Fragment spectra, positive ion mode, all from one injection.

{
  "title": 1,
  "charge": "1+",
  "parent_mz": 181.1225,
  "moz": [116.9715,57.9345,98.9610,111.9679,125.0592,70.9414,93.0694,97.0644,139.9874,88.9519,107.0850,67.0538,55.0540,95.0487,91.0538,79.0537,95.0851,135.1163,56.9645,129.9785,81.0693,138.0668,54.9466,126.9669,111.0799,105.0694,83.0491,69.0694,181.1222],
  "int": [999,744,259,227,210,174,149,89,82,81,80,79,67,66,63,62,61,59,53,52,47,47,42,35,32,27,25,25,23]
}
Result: Precursor loses C4H8 to 125.0592. C11H17O2+; most likely C11H16O2 as [M+H]+. No structure assigned. Some main peaks are unassigned, so the spectrum may be mixed. RT 10.8 min.

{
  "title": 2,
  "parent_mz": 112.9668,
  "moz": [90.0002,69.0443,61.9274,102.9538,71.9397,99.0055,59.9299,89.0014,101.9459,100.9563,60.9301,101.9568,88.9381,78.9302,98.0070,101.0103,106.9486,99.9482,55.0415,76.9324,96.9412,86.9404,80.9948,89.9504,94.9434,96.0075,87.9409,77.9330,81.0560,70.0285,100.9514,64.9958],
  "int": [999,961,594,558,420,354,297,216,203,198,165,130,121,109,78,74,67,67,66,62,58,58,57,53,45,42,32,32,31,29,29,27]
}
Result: Likely inorganic or metal-containing ion. RT 10.8 min.

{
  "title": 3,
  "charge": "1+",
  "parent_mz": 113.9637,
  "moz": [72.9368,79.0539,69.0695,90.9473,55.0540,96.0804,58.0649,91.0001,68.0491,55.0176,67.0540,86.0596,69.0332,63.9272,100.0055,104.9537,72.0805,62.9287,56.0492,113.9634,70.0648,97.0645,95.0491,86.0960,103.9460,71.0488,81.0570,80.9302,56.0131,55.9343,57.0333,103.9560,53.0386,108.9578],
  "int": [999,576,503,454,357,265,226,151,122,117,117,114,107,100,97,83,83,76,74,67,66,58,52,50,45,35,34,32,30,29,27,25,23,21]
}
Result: No formula scored well. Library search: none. RT 10.6 min.

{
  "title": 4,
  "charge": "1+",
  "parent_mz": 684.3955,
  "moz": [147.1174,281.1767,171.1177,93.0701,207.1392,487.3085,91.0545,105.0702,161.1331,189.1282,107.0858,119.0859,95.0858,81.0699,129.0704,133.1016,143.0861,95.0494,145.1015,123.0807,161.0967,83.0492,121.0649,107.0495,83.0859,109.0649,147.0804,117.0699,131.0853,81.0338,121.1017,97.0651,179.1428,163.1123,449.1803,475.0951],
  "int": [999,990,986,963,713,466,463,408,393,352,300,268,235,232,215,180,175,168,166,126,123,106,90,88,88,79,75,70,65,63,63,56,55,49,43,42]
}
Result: By mass alone: 105.0702 C8H9+, 93.0701 C7H9+, 91.0545 C7H7+. No formula scored well. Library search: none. RT 10.7 min.

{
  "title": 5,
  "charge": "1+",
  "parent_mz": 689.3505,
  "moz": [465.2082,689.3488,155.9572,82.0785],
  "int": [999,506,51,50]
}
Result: Ion formula probably C35H54NaO12+. RT 10.8 min.
Ranked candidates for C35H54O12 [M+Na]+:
  Uzarigenin-glucoside-canaroside, CC1OC(OC2C(OC3CCC4(C)C(CCC5C4CCC4(C)C(C6=CC(=O)OC6)CCC54O)C3)OC(CO)C(O)C2O)CC(O)C1O (0.35)
  other (0.65)

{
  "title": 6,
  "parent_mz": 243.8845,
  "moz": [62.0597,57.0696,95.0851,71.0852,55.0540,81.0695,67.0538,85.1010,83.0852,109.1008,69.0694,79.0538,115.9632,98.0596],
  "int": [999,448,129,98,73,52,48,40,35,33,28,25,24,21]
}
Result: No formula scored well. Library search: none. RT 10.8 min.

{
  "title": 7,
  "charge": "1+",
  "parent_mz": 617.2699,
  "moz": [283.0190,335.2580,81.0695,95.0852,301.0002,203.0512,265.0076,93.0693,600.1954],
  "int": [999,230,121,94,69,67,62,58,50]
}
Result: Assigned ions: 335.2580 C21H35O3+, 283.0190 C6H13NaO9P+, 95.0852 C7H11+, 81.0695 C6H9+. Tentatively the lipid LPI 18:3 (C27H47O12P, [M+Na]+). RT 10.7 min.

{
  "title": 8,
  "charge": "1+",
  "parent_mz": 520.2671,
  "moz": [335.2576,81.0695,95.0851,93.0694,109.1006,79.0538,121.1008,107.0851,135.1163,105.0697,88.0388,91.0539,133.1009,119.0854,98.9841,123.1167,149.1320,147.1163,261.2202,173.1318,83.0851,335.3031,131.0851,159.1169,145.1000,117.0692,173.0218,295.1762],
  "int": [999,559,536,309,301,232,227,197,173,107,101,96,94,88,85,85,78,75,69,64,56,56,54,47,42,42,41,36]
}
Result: Tentatively the lipid LPS 18:3 (C24H42NO9P, [M+H]+). RT 10.6 min.

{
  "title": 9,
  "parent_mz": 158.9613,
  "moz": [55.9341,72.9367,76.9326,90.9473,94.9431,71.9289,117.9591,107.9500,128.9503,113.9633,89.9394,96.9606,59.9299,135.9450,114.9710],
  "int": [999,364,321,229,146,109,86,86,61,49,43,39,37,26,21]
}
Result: Likely inorganic or metal-containing ion. RT 10.8 min.

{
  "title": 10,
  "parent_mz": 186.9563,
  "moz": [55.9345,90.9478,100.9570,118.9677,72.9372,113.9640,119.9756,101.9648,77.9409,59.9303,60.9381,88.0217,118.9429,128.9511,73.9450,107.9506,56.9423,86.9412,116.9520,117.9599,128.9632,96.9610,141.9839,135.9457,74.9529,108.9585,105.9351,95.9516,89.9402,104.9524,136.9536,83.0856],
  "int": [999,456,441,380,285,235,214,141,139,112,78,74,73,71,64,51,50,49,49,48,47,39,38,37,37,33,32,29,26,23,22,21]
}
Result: Likely inorganic or metal-containing ion. RT 10.7 min.

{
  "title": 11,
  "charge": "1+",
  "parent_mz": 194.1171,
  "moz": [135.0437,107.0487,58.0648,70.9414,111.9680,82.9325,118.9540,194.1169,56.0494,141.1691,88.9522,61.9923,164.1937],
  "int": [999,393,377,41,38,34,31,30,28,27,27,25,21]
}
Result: Precursor loses C3H9N to 135.0437. Main product ions: 135.0437 C8H7O2+, 107.0487 C7H7O+, 58.0648 C3H8N+. Tentatively (4-carboxyphenyl)methyl-trimethylazanium, C[N+](C)(C)Cc1ccc(C(=O)O)cc1 or a related isomer (C11H16NO2, [M]+). RT 10.7 min.
Ranked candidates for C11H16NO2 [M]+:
  (4-carboxyphenyl)methyl-trimethylazanium, C[N+](C)(C)Cc1ccc(C(=O)O)cc1 (0.34)
  (3-carboxyphenyl)methyl-trimethylazanium, C[N+](C)(C)Cc1cccc(C(=O)O)c1 (0.06)
  other (0.60)

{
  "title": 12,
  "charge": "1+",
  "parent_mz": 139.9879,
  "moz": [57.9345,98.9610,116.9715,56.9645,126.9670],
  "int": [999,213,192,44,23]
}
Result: Likely inorganic or metal-containing ion. RT 10.8 min.

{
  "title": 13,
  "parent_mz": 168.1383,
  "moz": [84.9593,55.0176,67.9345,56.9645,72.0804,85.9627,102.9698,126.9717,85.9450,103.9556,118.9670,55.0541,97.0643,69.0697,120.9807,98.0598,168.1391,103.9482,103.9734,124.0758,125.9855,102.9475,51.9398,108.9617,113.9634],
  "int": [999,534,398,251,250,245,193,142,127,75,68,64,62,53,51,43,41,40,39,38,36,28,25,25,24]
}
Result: C10H18NO+; most likely C10H17NO as [M+H]+. No structure assigned. Some main peaks are unassigned, so the spectrum may be mixed. RT 10.7 min.

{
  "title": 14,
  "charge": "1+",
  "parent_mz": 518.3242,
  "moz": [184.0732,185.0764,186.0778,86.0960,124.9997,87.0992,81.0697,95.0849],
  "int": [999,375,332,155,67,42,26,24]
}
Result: Fragment formulas: 184.0732 C5H15NO4P+, 124.9997 C2H6O4P+, 86.0960 C5H12N+. Likely the lipid LPC 18:3 (C26H48NO7P, [M+H]+). RT 10.7 min.

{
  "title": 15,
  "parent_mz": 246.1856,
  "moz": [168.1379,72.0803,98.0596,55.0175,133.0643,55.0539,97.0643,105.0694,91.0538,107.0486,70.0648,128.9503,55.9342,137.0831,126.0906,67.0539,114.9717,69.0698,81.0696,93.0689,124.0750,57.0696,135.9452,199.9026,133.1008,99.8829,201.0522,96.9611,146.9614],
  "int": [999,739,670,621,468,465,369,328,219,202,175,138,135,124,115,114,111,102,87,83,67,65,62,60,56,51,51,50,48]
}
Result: Precursor loses C6H6 to 168.1379. Tentatively the lipid FA 12:4 amide of pyrrolidine (C16H23NO, [M+H]+). RT 10.7 min.

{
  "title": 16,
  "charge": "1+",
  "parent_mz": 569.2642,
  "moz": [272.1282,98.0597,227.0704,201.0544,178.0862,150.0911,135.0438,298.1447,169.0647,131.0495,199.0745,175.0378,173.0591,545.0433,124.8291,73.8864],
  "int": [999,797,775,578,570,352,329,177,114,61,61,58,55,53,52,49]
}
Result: C34H37N2O6+; most likely C34H36N2O6 as [M+H]+. No structure assigned. Likely class: Benzodioxoles. RT 10.7 min.
Ranked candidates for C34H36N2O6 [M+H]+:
  O=C(C=CC1C(C=Cc2ccc3c(c2)OCO3)C(C=Cc2ccc3c(c2)OCO3)C1C(=O)N1CCCC1)N1CCCC1 (in silico) (0.09)
  O=C(C1C=CC(c2ccc3c(c2)OCO3)C(C=CC=Cc2ccc3c(c2)OCO3)C1C(=O)N1CCCC1)N1CCCC1 (in silico) (0.03)
  other (0.88)

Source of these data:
Species: Piper arboreum
Method: Orbitrap ID-X, LC-MS/MS
Project: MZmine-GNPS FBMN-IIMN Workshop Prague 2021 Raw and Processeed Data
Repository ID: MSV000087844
